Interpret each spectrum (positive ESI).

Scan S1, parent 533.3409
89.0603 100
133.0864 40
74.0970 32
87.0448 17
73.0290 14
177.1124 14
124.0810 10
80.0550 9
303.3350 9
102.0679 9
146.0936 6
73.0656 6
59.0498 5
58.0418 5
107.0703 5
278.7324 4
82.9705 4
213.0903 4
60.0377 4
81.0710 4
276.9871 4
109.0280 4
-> Small ions: 133.0864 C6H13O3+, 89.0603 C4H9O2+, 74.0970 C4H12N+, 73.0290 C3H5O2+. Possible markers: 133.0864 (polyethylene glycol unit), 89.0603 (polyethylene glycol unit). No formula scored well. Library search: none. Observed at 5.0 min.

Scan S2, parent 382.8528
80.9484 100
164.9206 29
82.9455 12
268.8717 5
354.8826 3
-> Reads as inorganic or metal-containing ion. Observed at 0.7 min.

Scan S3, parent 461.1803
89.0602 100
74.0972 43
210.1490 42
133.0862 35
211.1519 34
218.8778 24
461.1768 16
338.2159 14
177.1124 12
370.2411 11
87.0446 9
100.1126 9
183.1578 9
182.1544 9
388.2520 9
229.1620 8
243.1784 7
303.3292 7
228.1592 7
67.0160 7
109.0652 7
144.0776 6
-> Small ions: 133.0862 C6H13O3+, 109.0652 C7H9O+, 100.1126 C6H14N+, 89.0602 C4H9O2+, 87.0446 C4H7O2+. Possible markers: 133.0862 (polyethylene glycol unit), 89.0602 (polyethylene glycol unit). No formula scored well. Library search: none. Observed at 4.7 min.

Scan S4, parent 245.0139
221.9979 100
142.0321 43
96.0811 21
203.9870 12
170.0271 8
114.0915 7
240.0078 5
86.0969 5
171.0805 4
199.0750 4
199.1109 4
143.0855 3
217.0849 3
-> No formula scored well. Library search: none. Observed at 2.0 min.

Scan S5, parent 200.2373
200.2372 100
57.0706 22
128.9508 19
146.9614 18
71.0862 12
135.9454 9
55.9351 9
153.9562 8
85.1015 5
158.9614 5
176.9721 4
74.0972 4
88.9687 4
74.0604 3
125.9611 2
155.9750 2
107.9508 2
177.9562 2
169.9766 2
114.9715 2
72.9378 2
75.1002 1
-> The ion is C13H30N+. Observed at 7.5 min.

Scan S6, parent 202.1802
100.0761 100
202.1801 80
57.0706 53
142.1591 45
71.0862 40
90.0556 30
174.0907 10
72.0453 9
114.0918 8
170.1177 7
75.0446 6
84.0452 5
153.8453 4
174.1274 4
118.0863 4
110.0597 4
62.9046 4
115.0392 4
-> Ion C11H24NO2+, likely [M+H]+ of C11H23NO2; structure open. Observed at 3.7 min.
Peak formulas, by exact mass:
  57.0706 = C4H9+
  71.0862 = C5H11+
  72.0453 = C3H6NO+
  75.0446 = C3H7O2+
  84.0452 = C4H6NO+
  90.0556 = C3H8NO2+
  100.0761 = C5H10NO+
  114.0918 = C6H12NO+ (loss of C5H12O)
  118.0863 = C5H12NO2+ (loss of C6H12)
  142.1591 = C9H20N+ (loss of C2H4O2)
  202.1801 = precursor

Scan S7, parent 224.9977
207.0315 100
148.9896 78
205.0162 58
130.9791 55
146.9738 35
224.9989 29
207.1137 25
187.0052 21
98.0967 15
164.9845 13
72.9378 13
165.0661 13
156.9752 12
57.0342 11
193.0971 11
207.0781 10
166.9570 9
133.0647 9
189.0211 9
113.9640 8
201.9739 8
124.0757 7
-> Likely iron adduct ion: FeC6H14O3Cl+. This scan alone may not settle the call. Observed at 1.5 min.

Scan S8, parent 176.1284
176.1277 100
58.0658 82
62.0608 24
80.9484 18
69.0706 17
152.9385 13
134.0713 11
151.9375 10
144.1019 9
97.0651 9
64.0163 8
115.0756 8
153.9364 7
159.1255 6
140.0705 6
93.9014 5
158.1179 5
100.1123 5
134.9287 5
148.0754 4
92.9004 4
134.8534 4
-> Ion C8H18NO3+, likely [M+H]+ of C8H17NO3; structure open. Observed at 0.9 min.
Ranked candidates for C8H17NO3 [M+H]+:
  C[N+](C)([O-])CCCCCC(=O)O (in silico) (0.13)
  none of these (0.87)
Peak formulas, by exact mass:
  58.0658 = C3H8N+
  62.0608 = C2H8NO+
  69.0706 = C5H9+
  97.0651 = C6H9O+ (loss of C2H9NO2)
  100.1123 = C6H14N+ (loss of C2H4O3)
  115.0756 = C6H11O2+ (loss of C2H7NO)
  144.1019 = C7H14NO2+ (loss of CH4O)
  158.1179 = C8H16NO2+ (loss of H2O)
  176.1277 = precursor

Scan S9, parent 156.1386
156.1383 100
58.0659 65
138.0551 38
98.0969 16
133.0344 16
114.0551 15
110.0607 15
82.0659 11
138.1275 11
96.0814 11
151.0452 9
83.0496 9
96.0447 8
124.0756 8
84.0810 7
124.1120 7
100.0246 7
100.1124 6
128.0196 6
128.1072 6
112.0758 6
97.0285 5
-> Ion formula probably C9H18NO+. Observed at 0.8 min.
Peak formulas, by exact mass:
  58.0659 = C3H8N+ (loss of C6H10O)
  82.0659 = C5H8N+ (loss of C4H10O)
  83.0496 = C5H7O+ (loss of C4H11N)
  84.0810 = C5H10N+ (loss of C4H8O)
  96.0814 = C6H10N+ (loss of C3H8O)
  98.0969 = C6H12N+ (loss of C3H6O)
  100.1124 = C6H14N+ (loss of C3H4O)
  112.0758 = C6H10NO+ (loss of C3H8)
  124.1120 = C8H14N+ (loss of CH4O)
  128.1072 = C7H14NO+ (loss of C2H4)
  138.1275 = C9H16N+ (loss of H2O)
  156.1383 = precursor

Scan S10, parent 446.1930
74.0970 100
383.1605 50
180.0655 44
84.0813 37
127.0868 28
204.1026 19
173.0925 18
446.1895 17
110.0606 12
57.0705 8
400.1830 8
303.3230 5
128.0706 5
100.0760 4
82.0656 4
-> Small ions: 173.0925 C7H13N2O3+, 128.0706 C6H10NO2+, 127.0868 C6H11N2O+, 110.0606 C6H8NO+, 84.0813 C5H10N+, 74.0970 C4H12N+. Possible markers: 84.0813 (lysine or pipecolate immonium). Formula candidates: C22H28N3O7+ (score 0.16, explains 82%). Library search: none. Observed at 6.5 min.

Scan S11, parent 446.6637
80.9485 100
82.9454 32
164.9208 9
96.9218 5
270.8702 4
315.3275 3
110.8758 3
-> Reads as inorganic or metal-containing ion. Observed at 0.8 min.

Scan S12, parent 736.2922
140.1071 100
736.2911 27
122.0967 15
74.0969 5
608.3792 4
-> Small ions: 140.1071 C8H14NO+, 122.0967 C8H12N+. No formula scored well. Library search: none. Observed at 4.7 min.

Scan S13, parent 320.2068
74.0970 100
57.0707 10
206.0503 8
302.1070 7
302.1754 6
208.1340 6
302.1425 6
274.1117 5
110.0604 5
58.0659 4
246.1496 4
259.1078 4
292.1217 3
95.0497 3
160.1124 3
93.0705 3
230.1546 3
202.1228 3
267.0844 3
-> Ion formula probably C15H30NO6+. This ion alone may not settle the call. Observed at 1.5 min.
Peak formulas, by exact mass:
  57.0707 = C4H9+
  58.0659 = C3H8N+
  74.0970 = C4H12N+
  110.0604 = C6H8NO+
  208.1340 = C12H18NO2+

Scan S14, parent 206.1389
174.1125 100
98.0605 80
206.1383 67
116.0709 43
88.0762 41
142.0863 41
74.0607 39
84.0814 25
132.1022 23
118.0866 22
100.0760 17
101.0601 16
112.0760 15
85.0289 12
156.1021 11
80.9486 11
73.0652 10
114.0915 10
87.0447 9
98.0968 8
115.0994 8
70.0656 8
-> Ion C9H20NO4+, likely [M+H]+ of C9H19NO4; structure open. Observed at 0.8 min.
Ranked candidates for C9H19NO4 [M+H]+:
  4-(dimethylamino)-2-methoxy-6-methyloxane-3,5-diol, COC1OC(C)C(O)C(N(C)C)C1O (0.18)
  none of these (0.82)
Peak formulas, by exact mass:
  70.0656 = C4H8N+
  73.0652 = C4H9O+
  74.0607 = C3H8NO+
  84.0814 = C5H10N+
  85.0289 = C4H5O2+
  87.0447 = C4H7O2+
  88.0762 = C4H10NO+
  98.0605 = C5H8NO+
  98.0968 = C6H12N+
  100.0760 = C5H10NO+
  101.0601 = C5H9O2+
  112.0760 = C6H10NO+ (loss of C3H10O3)
  114.0915 = C6H12NO+ (loss of C3H8O3)
  116.0709 = C5H10NO2+ (loss of C4H10O2)
  118.0866 = C5H12NO2+ (loss of C4H8O2)
  132.1022 = C6H14NO2+ (loss of C3H6O2)
  142.0863 = C7H12NO2+ (loss of C2H8O2)
  156.1021 = C8H14NO2+ (loss of CH6O2)
  174.1125 = C8H16NO3+ (loss of CH4O)
  206.1383 = precursor

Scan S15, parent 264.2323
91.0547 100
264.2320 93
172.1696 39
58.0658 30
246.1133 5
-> Ion C17H30NO+, likely [M]+ of C17H30NO; structure open. Class: Benzene and substituted derivatives. Observed at 3.7 min.
Ranked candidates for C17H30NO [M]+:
  C[N+](C)(CCCCCCCCO)Cc1ccccc1 (in silico) (0.23)
  none of these (0.77)
Peak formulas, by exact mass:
  58.0658 = C3H8N+
  91.0547 = C7H7+
  172.1696 = C10H22NO+ (loss of C7H8)
  264.2320 = precursor

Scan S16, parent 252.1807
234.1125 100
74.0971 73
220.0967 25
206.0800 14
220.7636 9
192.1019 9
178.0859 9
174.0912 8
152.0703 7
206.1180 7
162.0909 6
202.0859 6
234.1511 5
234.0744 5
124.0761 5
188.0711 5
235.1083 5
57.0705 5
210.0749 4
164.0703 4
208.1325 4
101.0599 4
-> Small ions: 74.0971 C4H12N+. No formula scored well. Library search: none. Observed at 1.6 min.

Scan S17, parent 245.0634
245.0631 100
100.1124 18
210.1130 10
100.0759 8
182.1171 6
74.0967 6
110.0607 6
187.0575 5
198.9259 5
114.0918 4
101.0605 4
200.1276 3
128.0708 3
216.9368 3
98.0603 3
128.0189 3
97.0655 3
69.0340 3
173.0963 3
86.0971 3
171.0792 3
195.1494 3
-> Small ions: 110.0607 C6H8NO+, 98.0603 C5H8NO+, 69.0340 C4H5O+. No formula scored well. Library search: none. Observed at 1.5 min.

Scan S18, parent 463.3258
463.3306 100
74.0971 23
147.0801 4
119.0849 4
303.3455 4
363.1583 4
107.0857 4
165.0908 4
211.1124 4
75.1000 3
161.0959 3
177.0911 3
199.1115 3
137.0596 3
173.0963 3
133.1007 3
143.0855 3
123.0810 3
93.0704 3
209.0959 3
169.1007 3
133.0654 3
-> Small ions: 143.0855 C11H11+, 123.0810 C8H11O+, 107.0857 C8H11+, 93.0704 C7H9+. No formula scored well. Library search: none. Observed at 5.2 min.

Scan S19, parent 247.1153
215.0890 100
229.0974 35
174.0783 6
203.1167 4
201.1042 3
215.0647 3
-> Neutral losses: CH4O to 215.0890. No formula scored well. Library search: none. Observed at 1.5 min.

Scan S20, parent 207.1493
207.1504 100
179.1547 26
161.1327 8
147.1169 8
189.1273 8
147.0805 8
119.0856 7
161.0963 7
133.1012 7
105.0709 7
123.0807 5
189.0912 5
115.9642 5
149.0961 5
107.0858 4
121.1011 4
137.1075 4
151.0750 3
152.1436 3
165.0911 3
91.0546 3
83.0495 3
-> Ion formula probably C12H19N2O+. May be an in-source fragment. Observed at 6.5 min.
Peak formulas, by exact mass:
  83.0495 = C5H7O+
  91.0546 = C7H7+
  105.0709 = C8H9+
  107.0858 = C8H11+
  119.0856 = C9H11+ (loss of C3H8N2O)
  121.1011 = C9H13+ (loss of C3H6N2O)
  123.0807 = C8H11O+ (loss of C4H8N2)
  133.1012 = C10H13+ (loss of C2H6N2O)
  137.1075 = C8H13N2+ (loss of C4H6O)
  147.0805 = C10H11O+ (loss of C2H8N2)
  147.1169 = C11H15+ (loss of CH4N2O)
  149.0961 = C10H13O+ (loss of C2H6N2)
  152.1436 = C10H18N+ (loss of C2HNO)
  161.0963 = C11H13O+ (loss of CH6N2)
  179.1547 = C11H19N2+ (loss of CO)
  207.1504 = precursor

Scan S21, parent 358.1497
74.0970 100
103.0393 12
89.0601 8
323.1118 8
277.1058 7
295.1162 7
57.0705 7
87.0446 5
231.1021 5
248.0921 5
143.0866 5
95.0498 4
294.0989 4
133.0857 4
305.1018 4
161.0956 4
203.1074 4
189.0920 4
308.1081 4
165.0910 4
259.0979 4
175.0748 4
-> Ion formula probably C16H24NO8+. Observed at 2.7 min.
Peak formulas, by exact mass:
  57.0705 = C4H9+
  87.0446 = C4H7O2+
  89.0601 = C4H9O2+
  95.0498 = C6H7O+
  103.0393 = C4H7O3+
  133.0857 = C6H13O3+
  143.0866 = C11H11+
  161.0956 = C11H13O+
  189.0920 = C12H13O2+
  203.1074 = C13H15O2+
  231.1021 = C14H15O3+
  248.0921 = C13H14NO4+
  305.1018 = C16H17O6+ (loss of 2 H2O + NH3)

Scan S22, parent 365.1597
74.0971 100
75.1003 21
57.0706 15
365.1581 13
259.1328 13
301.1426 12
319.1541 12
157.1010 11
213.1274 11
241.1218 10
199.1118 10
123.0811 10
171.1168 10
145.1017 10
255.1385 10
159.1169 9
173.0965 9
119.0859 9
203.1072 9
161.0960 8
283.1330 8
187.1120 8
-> Ion C19H25O7+, likely [M+H]+ of C19H24O7; structure open. Observed at 6.2 min.

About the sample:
Source given for the study: environmental samples
Instrument: Q Exactive
Method: LC-MS/MS positive mode, Q Exactive
Material: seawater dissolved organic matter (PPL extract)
Setting: shipboard incubation experiment
Dataset: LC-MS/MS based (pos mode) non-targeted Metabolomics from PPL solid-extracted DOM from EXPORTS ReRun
Keywords: dom, EXPORTS, Marine Metabolomics
